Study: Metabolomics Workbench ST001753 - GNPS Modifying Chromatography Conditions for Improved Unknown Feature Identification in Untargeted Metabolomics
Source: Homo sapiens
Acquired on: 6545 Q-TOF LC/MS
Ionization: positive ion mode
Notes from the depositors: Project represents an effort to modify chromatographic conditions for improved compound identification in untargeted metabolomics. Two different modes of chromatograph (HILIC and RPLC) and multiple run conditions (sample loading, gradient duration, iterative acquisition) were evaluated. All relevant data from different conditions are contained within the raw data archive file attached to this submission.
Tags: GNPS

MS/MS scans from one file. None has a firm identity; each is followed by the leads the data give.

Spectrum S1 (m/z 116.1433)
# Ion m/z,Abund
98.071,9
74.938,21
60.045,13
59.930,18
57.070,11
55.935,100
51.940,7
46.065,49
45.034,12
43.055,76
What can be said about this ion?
Neutral losses: C3H9N to 57.070. C7H18N+; most likely C7H17N as [M+H]+. No structure assigned. Some main peaks are unassigned, so the spectrum may be mixed.

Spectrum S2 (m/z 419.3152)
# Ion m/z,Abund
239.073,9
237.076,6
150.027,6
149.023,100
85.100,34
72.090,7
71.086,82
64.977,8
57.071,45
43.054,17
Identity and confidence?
Best ion formula, uncertain: C26H43O4+. This spectrum alone may not be enough to confirm it. Estimated probability 0.77.

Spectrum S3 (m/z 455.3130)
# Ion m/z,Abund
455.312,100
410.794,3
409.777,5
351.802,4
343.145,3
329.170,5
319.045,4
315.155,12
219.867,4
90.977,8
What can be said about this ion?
Best ion formula, uncertain: C27H44NaO4+.

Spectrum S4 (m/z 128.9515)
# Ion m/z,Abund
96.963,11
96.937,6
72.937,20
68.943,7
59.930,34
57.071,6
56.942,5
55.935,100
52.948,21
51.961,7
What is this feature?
Likely inorganic or metal-containing ion. Estimated probability 0.80.

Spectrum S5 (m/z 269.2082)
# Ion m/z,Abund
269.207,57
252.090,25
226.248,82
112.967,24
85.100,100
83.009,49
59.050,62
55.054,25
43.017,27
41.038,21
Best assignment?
By mass alone: 85.100 C6H13+, 55.054 C4H7+, 43.017 C2H3O+.

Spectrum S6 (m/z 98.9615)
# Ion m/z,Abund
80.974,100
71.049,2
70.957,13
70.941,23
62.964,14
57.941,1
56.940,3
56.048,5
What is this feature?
Likely inorganic or metal-containing ion. Estimated probability 0.80.

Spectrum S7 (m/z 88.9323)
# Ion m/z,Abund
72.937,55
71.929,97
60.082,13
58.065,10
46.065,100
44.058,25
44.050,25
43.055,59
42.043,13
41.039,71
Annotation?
Likely iron adduct ion: FeHO2+. Estimated probability 0.97.

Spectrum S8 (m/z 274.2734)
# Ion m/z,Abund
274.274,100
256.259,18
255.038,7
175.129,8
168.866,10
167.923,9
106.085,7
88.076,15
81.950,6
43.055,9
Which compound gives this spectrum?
The ion is C16H36NO2+.

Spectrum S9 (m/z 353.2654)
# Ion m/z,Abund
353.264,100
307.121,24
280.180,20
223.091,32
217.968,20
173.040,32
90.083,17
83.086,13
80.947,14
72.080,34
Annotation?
By mass alone: 83.086 C6H11+, 72.080 C4H10N+.

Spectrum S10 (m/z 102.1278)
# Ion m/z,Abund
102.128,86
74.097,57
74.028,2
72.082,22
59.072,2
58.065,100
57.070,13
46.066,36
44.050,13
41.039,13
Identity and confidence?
Neutral losses: C2H4 to 74.097, C2H7N to 57.070, C4H8 to 46.066. Likely Triethylamine, CCN(CC)CC (C6H15N, [M+H]+). Class: Organonitrogen compounds. Estimated probability 0.80.
Structure candidates for C6H15N [M+H]+, most likely first: Triethylamine, CCN(CC)CC: 0.80; none of these: 0.20

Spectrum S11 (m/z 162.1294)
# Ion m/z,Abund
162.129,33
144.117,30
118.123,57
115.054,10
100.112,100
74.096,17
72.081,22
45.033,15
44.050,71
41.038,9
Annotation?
By mass alone: 100.112 C6H14N+, 72.081 C4H10N+, 44.050 C2H6N+.

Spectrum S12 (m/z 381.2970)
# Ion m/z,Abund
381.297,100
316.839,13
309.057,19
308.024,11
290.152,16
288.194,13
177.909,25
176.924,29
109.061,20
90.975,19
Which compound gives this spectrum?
Not annotated.

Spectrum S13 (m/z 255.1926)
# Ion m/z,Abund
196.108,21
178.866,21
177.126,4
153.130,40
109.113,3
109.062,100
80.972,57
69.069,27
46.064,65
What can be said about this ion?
By mass alone: 69.069 C5H9+, 46.064 C2H8N+.

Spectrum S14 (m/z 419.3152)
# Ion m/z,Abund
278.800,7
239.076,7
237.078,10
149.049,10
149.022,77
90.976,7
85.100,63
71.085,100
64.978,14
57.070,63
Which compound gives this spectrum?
Best ion formula, uncertain: C26H43O4+. This spectrum alone may not be enough to confirm it. Estimated probability 0.75.

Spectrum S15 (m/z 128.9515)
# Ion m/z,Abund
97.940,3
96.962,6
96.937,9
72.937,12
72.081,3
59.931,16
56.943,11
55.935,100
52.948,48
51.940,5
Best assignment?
Likely inorganic or metal-containing ion. Estimated probability 0.80.

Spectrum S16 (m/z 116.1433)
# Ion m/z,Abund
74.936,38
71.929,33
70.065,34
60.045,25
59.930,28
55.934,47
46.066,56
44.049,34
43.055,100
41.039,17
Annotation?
C7H18N+; most likely C7H17N as [M+H]+. No structure assigned. Some main peaks are unassigned, so the spectrum may be mixed.

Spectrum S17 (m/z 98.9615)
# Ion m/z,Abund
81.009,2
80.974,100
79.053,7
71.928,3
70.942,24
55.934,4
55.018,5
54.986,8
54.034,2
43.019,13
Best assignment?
Likely inorganic or metal-containing ion. Estimated probability 0.80.

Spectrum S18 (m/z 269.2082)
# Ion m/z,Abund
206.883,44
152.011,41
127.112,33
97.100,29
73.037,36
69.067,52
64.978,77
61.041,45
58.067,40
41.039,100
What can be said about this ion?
By mass alone: 97.100 C7H13+, 41.039 C3H5+.

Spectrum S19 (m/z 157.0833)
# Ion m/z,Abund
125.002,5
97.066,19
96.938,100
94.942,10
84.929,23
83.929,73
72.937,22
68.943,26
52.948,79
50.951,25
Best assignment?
Likely inorganic or metal-containing ion. Estimated probability 0.80.

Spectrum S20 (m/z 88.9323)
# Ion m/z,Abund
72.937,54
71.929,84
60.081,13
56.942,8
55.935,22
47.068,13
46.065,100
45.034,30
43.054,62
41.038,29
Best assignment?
Likely iron adduct ion: FeHO2+. Estimated probability 0.97.

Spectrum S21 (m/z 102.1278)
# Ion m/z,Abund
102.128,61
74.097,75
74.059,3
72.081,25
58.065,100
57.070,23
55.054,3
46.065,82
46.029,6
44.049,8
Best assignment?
Neutral losses: C2H4 to 74.097, C2H7N to 57.070, C4H8 to 46.065. Likely Triethylamine, CCN(CC)CC (C6H15N, [M+H]+). Class: Organonitrogen compounds. Estimated probability 0.80.
Structure candidates for C6H15N [M+H]+, most likely first: Triethylamine, CCN(CC)CC: 0.80; none of these: 0.20

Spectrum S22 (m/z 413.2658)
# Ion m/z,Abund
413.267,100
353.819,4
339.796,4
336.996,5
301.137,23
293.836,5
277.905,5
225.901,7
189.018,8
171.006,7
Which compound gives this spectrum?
C24H38NaO4+; most likely C24H38O4 as [M+Na]+. No structure assigned.

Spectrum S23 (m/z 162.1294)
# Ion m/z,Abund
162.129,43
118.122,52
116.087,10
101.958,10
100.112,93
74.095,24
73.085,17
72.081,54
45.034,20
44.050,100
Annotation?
By mass alone: 74.095 C4H12N+, 44.050 C2H6N+.

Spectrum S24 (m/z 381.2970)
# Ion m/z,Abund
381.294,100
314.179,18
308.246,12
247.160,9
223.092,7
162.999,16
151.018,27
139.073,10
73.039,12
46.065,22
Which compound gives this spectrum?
By mass alone: 73.039 C2H5N2O+, 46.065 C2H8N+.

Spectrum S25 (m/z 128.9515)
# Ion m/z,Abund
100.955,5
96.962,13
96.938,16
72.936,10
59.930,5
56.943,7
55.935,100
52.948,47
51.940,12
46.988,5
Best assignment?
Likely inorganic or metal-containing ion. Estimated probability 0.80.

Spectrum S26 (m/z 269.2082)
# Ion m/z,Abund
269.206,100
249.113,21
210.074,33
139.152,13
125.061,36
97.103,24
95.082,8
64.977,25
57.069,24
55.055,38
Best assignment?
By mass alone: 57.069 C4H9+, 55.055 C4H7+.

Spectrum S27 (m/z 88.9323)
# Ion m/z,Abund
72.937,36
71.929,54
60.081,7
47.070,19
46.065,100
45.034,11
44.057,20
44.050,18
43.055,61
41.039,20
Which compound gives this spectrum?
Likely iron adduct ion: FeHO2+. Estimated probability 0.97.

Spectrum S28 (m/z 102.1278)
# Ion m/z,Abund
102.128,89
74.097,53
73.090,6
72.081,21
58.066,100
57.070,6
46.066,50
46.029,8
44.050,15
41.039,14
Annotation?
Neutral losses: C2H4 to 74.097, C4H8 to 46.066. Likely Triethylamine, CCN(CC)CC (C6H15N, [M+H]+). Class: Organonitrogen compounds. Estimated probability 0.80.
Structure candidates for C6H15N [M+H]+, most likely first: Triethylamine, CCN(CC)CC: 0.80; none of these: 0.20

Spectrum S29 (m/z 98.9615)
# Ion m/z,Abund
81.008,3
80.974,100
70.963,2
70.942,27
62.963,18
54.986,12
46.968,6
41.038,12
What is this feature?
Likely inorganic or metal-containing ion. Estimated probability 0.80.

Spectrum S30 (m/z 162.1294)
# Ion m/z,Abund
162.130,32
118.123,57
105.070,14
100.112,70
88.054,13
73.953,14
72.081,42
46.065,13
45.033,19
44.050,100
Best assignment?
By mass alone: 100.112 C6H14N+, 72.081 C4H10N+, 44.050 C2H6N+.

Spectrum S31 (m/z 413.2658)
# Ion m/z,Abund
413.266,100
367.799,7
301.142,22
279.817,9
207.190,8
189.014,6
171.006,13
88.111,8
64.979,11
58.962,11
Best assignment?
C24H38NaO4+; most likely C24H38O4 as [M+Na]+. No structure assigned.

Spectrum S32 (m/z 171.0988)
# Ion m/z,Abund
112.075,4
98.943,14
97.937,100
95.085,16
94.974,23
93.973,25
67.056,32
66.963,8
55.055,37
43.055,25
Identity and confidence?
By mass alone: 43.055 C3H7+.

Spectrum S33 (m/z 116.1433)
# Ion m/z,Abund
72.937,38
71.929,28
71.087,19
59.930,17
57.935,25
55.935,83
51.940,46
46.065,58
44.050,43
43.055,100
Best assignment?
C7H18N+; most likely C7H17N as [M+H]+. No structure assigned. Some main peaks are unassigned, so the spectrum may be mixed.

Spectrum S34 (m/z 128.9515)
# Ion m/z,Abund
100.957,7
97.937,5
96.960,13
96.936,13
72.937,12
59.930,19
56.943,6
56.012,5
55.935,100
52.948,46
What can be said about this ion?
Likely inorganic or metal-containing ion. Estimated probability 0.80.
